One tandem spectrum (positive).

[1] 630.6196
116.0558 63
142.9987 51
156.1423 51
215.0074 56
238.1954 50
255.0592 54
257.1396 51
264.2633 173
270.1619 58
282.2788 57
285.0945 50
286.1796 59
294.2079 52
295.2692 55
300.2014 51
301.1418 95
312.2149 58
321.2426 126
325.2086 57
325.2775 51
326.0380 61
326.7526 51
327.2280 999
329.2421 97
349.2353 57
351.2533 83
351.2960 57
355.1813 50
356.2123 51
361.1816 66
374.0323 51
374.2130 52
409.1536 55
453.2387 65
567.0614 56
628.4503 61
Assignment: Tentative composition C42H80NO2+. Much of the strong signal is not assigned to this ion. Elutes at 2.8 min.

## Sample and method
Organism or sample type: Homo sapiens
MS platform: maXis
Study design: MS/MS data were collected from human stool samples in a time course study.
Method: maXis instrument, MS/MS
Material: stool
Project: Human Stool Study from Human Stool
